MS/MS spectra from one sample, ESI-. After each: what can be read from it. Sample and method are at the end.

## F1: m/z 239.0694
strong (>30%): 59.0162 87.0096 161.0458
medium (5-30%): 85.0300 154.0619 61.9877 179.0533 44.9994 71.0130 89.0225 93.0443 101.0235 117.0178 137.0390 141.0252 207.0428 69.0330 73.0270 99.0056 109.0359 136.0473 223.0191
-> Fragments with one fitting formula: 87.0096 C3H3O3-, 85.0300 C4H5O2-, 71.0130 C3H3O2-. The spectrum may be mixed. tR 6.3 min.

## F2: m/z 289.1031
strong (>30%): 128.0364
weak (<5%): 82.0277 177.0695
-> No confident match or formula. tR 6.3 min.

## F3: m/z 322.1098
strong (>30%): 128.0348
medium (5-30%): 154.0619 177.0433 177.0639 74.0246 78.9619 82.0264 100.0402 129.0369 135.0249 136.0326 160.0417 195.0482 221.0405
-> Fragments with one fitting formula: 128.0348 C5H6NO3-, 100.0402 C4H6NO2-, 74.0246 C2H4NO2-. tR 6.3 min.

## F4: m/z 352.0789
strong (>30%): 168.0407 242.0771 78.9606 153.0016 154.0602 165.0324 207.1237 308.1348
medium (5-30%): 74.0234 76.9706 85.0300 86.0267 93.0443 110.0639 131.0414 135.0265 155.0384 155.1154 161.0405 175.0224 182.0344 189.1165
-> Fragments with one fitting formula: 85.0300 C4H5O2-, 74.0234 C2H4NO2-. Often a marker: 74.0234 (glycinate); isomers are possible. The spectrum may be mixed. tR 6.3 min.

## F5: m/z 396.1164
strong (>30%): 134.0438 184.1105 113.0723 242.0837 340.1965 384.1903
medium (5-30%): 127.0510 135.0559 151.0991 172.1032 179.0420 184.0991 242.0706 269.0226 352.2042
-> Fragments with one fitting formula: 113.0723 C5H9N2O-. Tentative formulas, best first: C16H22N5O3S2- (score 0.13, explains 80%). tR 6.3 min.

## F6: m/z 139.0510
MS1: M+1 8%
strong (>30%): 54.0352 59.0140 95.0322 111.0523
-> Ion C6H7N2O2-, likely [M-H]- of C6H8N2O2; structure open. Confidence 0.85. tR 6.3 min.
Structure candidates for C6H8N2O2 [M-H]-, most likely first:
  3-amino-1,4-dimethylpyrrole-2,5-dione, CC1=C(N)C(=O)N(C)C1=O: 7%
  4,7-diazaspiro[2.5]octane-5,8-dione, O=C1CNC(=O)C2(CC2)N1: 3%
  not listed: 90%
Annotated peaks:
  54.0352: C3H4N- (C3H3NO2 lost)
  59.0140: C2H3O2- (C4H4N2 lost)

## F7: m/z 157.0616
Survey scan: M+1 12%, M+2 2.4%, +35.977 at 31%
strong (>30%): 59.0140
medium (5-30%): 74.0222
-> Ion C6H9N2O3-, likely [M-H]- of C6H10N2O3; structure open. Confidence 0.71. tR 6.3 min.
Annotated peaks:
  59.0140: C2H3O2- (C4H6N2O lost)

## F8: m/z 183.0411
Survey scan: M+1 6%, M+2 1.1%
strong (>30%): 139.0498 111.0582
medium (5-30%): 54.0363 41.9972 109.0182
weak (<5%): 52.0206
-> Ion C7H7N2O4-, likely [M-H]- of C7H8N2O4; structure open. Confidence 0.88. tR 6.3 min.
Annotated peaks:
  41.9972: CNO- (C6H7NO3 lost)
  139.0498: C6H7N2O2- (CO2 lost)

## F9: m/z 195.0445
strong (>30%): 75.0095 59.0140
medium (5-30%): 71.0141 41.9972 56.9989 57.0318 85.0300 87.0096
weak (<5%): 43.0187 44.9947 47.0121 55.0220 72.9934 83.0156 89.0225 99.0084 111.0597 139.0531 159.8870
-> Tentative formulas, best first: C5H11N2O4S- (score 0.53, explains 67%). If right, neutral C5H12N2O4S, [M-H]-. Under C5H11N2O4S-: main product ions: 99.0084 C4H3O3-, 87.0096 C3H3O3-, 85.0300 C4H5O2-, 75.0095 C2H3O3-, 72.9934 C2HO3-, 71.0141 C3H3O2-, 59.0140 C2H3O2-, 56.9989 C2HO2-, 43.0187 C2H3O-, 41.9972 CNO-. tR 6.3 min.

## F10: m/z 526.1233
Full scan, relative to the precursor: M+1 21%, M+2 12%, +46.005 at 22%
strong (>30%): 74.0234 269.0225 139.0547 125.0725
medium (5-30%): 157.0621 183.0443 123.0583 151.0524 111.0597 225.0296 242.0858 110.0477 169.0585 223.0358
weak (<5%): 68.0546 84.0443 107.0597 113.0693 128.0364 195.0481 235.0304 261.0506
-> Fragments with one fitting formula: 125.0725 C6H9N2O-, 74.0234 C2H4NO2-. Often a marker: 74.0234 (glycinate); isomers are possible. tR 6.3 min.

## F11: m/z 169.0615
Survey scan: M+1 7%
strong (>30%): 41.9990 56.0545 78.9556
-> Ion formula probably C7H9N2O3-. Confidence 0.52. tR 6.3 min.
Structure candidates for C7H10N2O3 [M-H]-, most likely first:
  3-(1-methyl-5-oxo-4H-imidazol-4-yl)propanoic acid, CN1C=NC(CCC(=O)O)C1=O: 14%
  not listed: 86%
Annotated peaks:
  41.9990: CNO- (C6H9NO2 lost)

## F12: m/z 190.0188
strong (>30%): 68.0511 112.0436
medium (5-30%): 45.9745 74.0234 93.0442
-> Fragments with one fitting formula: 68.0511 C4H6N-. tR 6.3 min.

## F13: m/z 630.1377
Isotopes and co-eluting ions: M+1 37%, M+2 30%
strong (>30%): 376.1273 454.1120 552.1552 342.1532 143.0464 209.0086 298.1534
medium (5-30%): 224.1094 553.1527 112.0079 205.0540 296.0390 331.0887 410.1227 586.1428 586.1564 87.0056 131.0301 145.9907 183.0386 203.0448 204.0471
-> Tentative formulas, best first: C29H29NO13P- (score 0.24, explains 92%). tR 6.3 min.

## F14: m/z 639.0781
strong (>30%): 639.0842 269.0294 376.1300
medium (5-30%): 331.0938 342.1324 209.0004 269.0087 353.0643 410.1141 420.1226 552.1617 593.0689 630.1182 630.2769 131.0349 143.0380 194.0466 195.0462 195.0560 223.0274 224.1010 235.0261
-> Mass differences fit CH2O2 to 593.0689. tR 6.3 min.

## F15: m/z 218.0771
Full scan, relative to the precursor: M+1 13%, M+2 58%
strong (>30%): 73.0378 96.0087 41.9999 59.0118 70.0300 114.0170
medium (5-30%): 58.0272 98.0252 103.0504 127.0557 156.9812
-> Ion formula probably C7H12N3O5-. tR 6.3 min.

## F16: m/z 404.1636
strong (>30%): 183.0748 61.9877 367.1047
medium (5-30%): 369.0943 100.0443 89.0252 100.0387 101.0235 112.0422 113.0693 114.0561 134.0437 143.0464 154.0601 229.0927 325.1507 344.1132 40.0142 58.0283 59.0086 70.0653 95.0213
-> Ion formula probably C16H26N3O9-. This ion alone may not settle the call. Confidence 0.62. tR 6.3 min.
Annotated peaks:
  70.0653: C4H8N-
  89.0252: C3H5O3-
  101.0235: C4H5O3-
  114.0561: C5H8NO2-
  143.0464: C5H7N2O3-
  229.0927: C7H17O8- (C9H9N3O lost)

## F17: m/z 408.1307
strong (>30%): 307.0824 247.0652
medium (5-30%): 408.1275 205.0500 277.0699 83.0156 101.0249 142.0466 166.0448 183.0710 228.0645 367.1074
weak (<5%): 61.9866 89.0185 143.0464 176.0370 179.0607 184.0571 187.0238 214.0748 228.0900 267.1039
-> Mass differences fit C8H13NO5 to 205.0500. Fragments with one fitting formula: 101.0249 C4H5O3-. tR 6.3 min.

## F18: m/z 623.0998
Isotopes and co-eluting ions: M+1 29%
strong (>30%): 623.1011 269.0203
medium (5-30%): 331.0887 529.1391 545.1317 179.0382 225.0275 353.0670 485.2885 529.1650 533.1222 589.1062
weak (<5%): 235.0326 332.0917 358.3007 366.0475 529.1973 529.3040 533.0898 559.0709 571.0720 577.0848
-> Tentative formulas, best first: C17H29N4O17P2- (score 0.42, explains 80%). tR 6.3 min.

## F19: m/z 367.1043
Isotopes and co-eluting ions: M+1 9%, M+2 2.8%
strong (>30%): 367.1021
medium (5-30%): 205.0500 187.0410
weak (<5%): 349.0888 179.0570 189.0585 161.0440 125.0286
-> Mass differences fit C6H10O5 to 205.0500, C6H12O6 to 187.0410. tR 6.3 min.

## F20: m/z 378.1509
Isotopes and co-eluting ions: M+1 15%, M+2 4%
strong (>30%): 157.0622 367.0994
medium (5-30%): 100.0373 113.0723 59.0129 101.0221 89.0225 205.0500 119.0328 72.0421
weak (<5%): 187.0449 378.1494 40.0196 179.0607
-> Ion formula probably C14H24N3O9-. Confidence 0.69. tR 6.3 min.
Structure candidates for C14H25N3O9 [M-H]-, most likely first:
  CC(=O)NC1C(OCC(N)C(=O)NC(C)C(=O)O)OC(CO)C(O)C1O (in silico): 9%
  CC(=O)NC1C(OCC(NC(=O)C(C)N)C(=O)O)OC(CO)C(O)C1O (in silico): 4%
  not listed: 87%
Annotated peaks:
  59.0129: C2H3O2-
  113.0723: C5H9N2O-
  157.0622: C6H9N2O3-
  187.0449: C4H11O8- (C10H13N3O lost)
  205.0500: C11H9O4- (C3H15N3O5 lost)
  378.1494: C14H24N3O9- precursor

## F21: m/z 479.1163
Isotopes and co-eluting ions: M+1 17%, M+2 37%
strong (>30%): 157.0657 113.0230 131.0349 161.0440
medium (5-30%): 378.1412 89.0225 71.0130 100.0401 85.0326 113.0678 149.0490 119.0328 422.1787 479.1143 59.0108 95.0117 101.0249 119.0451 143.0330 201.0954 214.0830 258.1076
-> Ion formula probably C16H28ClO14-. This ion alone may not settle the call. Confidence 0.71. tR 6.3 min.
Annotated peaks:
  71.0130: C3H3O2-
  101.0249: C4H5O3-
  113.0230: C5H5O3-
  131.0349: C5H7O4-
  157.0657: C11H9O-
  161.0440: C6H9O5-
  479.1143: C16H28ClO14- precursor

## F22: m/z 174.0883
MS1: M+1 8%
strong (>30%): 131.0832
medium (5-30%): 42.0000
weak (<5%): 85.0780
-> Likely Citrulline, NC(=O)NCCCC(N)C(=O)O (C6H13N3O3, [M-H]-). Confidence 0.85. tR 6.3 min.
Structure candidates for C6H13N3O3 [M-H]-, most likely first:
  Citrulline, NC(=O)NCCCC(N)C(=O)O: 85%
  not listed: 15%
Annotated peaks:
  85.0780: C4H9N2- (C2H3NO3 lost)
  131.0832: C5H11N2O2- (HNCO lost)

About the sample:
Source: Homo sapiens
Instrument: ABI Sciex 6600 TripleTOF
Run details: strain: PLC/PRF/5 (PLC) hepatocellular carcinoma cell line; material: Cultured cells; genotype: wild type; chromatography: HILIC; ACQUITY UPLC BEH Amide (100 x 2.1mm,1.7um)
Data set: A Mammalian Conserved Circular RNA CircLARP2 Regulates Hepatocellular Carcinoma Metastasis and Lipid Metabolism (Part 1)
